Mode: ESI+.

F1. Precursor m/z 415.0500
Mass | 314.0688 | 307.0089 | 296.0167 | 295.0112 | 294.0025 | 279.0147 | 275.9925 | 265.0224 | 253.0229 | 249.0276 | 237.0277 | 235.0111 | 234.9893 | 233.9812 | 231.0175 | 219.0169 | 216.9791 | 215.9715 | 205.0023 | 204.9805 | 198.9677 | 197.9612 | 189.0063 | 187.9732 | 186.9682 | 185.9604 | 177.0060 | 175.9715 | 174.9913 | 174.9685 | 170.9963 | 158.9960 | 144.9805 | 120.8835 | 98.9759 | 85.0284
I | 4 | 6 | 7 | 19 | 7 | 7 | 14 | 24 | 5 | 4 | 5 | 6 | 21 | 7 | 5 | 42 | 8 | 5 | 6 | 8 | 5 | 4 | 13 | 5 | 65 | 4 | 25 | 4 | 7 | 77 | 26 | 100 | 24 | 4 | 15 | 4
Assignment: Likely iron adduct ion: FeC10H21N3O11+. Confidence 0.75. Retention 90 s.

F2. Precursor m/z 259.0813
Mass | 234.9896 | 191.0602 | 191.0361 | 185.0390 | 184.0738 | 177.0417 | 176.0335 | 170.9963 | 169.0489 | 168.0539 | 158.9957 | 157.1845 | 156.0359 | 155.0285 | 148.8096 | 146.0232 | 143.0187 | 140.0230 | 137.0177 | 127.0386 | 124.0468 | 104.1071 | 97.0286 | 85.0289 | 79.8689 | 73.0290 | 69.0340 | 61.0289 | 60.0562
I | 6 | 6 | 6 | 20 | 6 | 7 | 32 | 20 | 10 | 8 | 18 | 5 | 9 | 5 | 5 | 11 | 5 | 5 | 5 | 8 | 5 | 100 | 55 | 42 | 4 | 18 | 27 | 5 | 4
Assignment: Best ion formula, uncertain: C11H15O7+. This scan alone may not settle the call. Some main peaks are unassigned, so the spectrum may be mixed. Retention 92 s.

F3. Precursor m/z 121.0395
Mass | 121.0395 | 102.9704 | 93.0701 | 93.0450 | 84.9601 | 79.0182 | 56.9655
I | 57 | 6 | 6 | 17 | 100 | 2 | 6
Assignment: Best ion formula, uncertain: C6H5N2O+. Some main peaks are unassigned, so the spectrum may be mixed. Retention 90 s.

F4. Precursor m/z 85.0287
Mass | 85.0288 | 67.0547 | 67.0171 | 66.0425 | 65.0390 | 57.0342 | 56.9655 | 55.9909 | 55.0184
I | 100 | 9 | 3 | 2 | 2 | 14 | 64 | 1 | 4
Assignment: Best ion formula, uncertain: C4H5O2+. May be an in-source fragment. Retention 91 s.

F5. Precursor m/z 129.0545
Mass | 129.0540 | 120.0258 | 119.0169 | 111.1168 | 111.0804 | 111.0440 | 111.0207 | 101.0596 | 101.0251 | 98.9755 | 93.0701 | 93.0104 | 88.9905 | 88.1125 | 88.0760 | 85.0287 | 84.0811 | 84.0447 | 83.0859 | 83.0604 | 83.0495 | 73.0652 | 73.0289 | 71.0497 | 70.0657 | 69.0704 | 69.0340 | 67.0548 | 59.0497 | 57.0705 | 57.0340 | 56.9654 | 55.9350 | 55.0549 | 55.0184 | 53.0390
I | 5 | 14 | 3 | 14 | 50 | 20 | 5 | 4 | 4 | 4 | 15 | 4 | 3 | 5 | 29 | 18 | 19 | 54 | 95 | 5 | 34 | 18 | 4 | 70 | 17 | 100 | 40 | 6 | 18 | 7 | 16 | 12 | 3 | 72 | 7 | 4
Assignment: Losses from the precursor: H2O to 111.0440, CH2O2 to 83.0495, C2H4O2 to 69.0340, C2H2O3 to 55.0549. Small ions: 85.0287 C4H5O2+, 84.0447 C4H6NO+, 83.0604 C4H7N2+, 83.0495 C5H7O+, 73.0652 C4H9O+, 71.0497 C4H7O+, 69.0704 C5H9+, 69.0340 C4H5O+, 67.0548 C5H7+, 59.0497 C3H7O+, 57.0705 C4H9+, 57.0340 C3H5O+, 55.0549 C4H7+, 55.0184 C3H3O+. Retention 91 s.

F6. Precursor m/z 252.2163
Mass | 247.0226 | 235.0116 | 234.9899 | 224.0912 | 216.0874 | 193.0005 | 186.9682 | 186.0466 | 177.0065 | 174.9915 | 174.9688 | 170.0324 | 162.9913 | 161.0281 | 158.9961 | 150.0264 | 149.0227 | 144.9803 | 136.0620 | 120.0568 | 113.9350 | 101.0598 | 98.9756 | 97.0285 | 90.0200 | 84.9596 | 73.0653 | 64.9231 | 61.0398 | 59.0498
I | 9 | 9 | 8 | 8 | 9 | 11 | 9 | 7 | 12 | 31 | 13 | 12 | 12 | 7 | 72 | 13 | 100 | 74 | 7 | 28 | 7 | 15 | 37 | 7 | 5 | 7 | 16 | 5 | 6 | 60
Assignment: Best ion formula, uncertain: C12H30NO4+. The call may need more than this one scan. Some main peaks are unassigned, so the spectrum may be mixed. Retention 92 s.

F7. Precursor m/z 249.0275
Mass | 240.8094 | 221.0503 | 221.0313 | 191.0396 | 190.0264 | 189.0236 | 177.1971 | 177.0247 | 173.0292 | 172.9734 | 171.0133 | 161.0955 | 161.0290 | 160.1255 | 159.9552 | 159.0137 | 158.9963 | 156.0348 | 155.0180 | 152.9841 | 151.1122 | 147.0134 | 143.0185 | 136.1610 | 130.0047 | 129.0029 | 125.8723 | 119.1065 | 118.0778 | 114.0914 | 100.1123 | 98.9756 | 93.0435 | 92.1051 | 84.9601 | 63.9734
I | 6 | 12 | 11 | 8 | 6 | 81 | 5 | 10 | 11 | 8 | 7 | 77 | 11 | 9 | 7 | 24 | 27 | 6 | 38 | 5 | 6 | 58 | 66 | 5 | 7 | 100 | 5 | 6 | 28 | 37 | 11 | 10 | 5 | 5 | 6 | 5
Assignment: Not annotated. Retention 89 s.

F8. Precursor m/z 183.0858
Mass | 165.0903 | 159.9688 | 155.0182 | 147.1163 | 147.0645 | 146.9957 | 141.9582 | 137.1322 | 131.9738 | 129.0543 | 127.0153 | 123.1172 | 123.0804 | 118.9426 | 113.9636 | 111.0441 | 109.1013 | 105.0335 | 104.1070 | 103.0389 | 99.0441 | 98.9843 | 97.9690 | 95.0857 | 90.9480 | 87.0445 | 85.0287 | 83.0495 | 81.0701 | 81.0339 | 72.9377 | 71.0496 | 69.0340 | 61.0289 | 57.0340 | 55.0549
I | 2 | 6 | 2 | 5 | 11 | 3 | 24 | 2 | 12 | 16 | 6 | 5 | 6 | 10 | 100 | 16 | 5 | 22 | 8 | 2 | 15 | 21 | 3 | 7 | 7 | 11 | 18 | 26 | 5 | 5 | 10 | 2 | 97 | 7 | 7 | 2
ann | - | - | - | - | C6H11O4+ | - | - | - | - | C6H9O3+ | - | - | - | - | - | C6H7O2+ | - | - | - | - | C5H7O2+ | - | - | - | - | C4H7O2+ | C4H5O2+ | C5H7O+ | - | C5H5O+ | - | - | C4H5O+ | C2H5O2+ | C3H5O+ | -
Assignment: The ion is C6H15O6+. Confidence 1.00. Retention 90 s.

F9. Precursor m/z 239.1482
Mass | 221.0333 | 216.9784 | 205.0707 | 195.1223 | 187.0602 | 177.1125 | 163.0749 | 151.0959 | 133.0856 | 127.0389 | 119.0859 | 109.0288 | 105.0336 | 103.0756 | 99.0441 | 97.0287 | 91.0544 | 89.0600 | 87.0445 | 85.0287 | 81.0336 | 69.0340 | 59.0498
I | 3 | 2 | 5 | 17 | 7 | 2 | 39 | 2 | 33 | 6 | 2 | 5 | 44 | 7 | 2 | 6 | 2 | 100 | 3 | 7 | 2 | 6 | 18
ann | - | - | - | C8H19O5+ | - | - | - | - | C6H13O3+ | C6H7O3+ | - | C6H5O2+ | C7H5O+ | C5H11O2+ | - | C5H5O2+ | - | C4H9O2+ | - | C4H5O2+ | - | C4H5O+ | C3H7O+
Assignment: [M+H]+ of C10H22O6; best candidate, uncertain: pentaethylene glycol, OCCOCCOCCOCCOCCO. Confidence 0.63. Retention 95 s.
Possible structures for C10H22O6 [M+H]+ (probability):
pentaethylene glycol, OCCOCCOCCOCCOCCO, p=63%
something else, p=37%

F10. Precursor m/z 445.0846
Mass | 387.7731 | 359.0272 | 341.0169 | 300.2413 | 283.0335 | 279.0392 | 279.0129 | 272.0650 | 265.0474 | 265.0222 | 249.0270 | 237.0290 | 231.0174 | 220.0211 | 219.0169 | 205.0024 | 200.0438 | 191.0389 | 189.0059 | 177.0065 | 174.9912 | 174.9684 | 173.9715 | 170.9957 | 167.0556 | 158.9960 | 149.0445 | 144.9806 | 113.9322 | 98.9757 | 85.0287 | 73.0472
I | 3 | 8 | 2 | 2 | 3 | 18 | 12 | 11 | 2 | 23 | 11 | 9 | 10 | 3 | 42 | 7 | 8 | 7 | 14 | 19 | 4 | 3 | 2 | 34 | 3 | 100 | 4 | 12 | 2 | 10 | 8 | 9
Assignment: Losses from the precursor: C6H12O6 to 265.0222. Small ions: 85.0287 C4H5O2+. Retention 91 s.

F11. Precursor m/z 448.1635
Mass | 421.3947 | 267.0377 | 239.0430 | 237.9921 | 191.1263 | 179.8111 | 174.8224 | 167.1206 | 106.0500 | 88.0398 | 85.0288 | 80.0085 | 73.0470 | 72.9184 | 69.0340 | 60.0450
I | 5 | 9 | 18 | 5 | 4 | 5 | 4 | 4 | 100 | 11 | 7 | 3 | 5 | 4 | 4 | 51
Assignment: Small ions: 106.0500 C3H8NO3+, 88.0398 C3H6NO2+, 85.0288 C4H5O2+, 60.0450 C2H6NO+. Retention 93 s.

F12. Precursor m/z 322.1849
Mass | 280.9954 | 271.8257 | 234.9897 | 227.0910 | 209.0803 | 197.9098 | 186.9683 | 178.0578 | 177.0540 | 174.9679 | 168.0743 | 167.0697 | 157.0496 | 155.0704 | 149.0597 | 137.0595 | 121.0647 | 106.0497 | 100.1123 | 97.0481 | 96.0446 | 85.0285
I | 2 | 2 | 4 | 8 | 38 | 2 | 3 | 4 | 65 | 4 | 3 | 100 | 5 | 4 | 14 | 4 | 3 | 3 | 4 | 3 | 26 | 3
ann | - | - | - | C11H15O5+ | C11H13O4+ | - | - | - | C10H9O3+ | - | - | C9H11O3+ | C7H9O4+ | - | C9H9O2+ | C8H9O2+ | - | - | - | - | - | -
Assignment: Best ion formula, uncertain: C14H28NO7+. Confidence 0.65. Retention 94 s.

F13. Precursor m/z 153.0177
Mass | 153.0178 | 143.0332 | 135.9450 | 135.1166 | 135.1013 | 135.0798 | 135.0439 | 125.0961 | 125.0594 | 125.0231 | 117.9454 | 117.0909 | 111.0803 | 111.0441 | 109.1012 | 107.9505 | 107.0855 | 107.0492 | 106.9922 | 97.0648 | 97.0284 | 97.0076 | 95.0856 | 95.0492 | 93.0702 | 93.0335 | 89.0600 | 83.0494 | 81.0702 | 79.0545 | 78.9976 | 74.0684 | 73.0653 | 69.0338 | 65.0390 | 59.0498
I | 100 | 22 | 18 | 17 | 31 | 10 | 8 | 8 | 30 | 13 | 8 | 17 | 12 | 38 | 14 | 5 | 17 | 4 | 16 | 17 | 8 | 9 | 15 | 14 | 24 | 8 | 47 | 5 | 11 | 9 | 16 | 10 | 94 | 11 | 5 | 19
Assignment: Best ion formula, uncertain: C7H5O4+. Some main peaks are unassigned, so the spectrum may be mixed. Retention 96 s.

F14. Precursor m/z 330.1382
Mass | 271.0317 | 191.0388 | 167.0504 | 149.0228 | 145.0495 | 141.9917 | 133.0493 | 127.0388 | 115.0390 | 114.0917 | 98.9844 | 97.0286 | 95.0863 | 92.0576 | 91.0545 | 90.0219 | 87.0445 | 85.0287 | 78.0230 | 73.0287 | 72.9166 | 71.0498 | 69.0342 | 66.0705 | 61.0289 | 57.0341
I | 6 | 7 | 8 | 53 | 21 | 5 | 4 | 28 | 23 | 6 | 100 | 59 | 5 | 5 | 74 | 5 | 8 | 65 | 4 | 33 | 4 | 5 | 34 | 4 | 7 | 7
ann | - | - | - | C8H5O3+ | C6H9O4+ | - | C5H9O4+ | C6H7O3+ | C5H7O3+ | - | - | C5H5O2+ | C7H11+ | - | C7H7+ | - | C4H7O2+ | C4H5O2+ | - | C3H5O2+ | - | C4H7O+ | C4H5O+ | - | C2H5O2+ | C3H5O+
Assignment: Best ion formula, uncertain: C11H24NO10+. Confidence 0.77. Retention 93 s.
Possible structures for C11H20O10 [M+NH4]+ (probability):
Vicianose, OC1COC(OCC2OC(O)C(O)C(O)C2O)C(O)C1O, p=12%
beta-Gal-(1->3)-Ara, OCC1OC(OC2C(O)COC(O)C2O)C(O)C(O)C1O, p=6%
2-O-b-Galactopyranosyl-xylose, OCC1OC(OC2C(O)OCC(O)C2O)C(O)C(O)C1O, p=5%
sambubiose, OCC1OC(O)C(OC2OCC(O)C(O)C2O)C(O)C1O, p=5%
Galactose-beta-1,4-xylose, OCC1OC(OC2COC(O)C(O)C2O)C(O)C(O)C1O, p=4%
something else, p=68%

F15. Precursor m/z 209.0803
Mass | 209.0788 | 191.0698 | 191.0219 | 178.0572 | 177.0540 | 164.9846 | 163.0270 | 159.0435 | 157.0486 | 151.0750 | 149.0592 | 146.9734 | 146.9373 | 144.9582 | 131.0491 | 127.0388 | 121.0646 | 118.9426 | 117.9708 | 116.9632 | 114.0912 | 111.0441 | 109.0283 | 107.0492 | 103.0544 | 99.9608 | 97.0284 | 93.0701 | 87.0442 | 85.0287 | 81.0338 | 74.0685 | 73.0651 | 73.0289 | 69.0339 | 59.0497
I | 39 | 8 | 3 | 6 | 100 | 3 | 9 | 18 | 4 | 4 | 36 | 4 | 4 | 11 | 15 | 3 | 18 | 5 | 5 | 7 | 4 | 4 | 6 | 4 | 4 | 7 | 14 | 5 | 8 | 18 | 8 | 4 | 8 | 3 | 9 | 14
ann | precursor | C11H11O3+ | - | - | C10H9O3+ | - | - | C10H7O2+ | - | - | C9H9O2+ | - | - | - | C9H7O+ | - | C8H9O+ | - | - | - | - | C6H7O2+ | C6H5O2+ | C7H7O+ | C8H7+ | - | C5H5O2+ | C7H9+ | C4H7O2+ | C4H5O2+ | C5H5O+ | - | C4H9O+ | - | C4H5O+ | C3H7O+
Assignment: The ion is C11H13O4+. This scan alone may not settle the call. Confidence 0.98. Retention 96 s.

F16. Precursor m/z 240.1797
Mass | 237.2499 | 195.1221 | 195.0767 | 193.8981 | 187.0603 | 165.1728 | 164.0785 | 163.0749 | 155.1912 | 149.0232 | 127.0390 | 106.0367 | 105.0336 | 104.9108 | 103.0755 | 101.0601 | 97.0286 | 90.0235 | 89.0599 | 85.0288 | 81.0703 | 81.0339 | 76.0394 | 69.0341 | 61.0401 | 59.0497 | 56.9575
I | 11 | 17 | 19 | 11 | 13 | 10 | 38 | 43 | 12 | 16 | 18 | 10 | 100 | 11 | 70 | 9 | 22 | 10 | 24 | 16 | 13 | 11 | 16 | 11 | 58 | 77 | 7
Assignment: The ion is C10H26NO5+. Retention 92 s.

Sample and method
Organisms in the study include: Bacteria, Fungi
Acquired on: Q Exactive Plus
Study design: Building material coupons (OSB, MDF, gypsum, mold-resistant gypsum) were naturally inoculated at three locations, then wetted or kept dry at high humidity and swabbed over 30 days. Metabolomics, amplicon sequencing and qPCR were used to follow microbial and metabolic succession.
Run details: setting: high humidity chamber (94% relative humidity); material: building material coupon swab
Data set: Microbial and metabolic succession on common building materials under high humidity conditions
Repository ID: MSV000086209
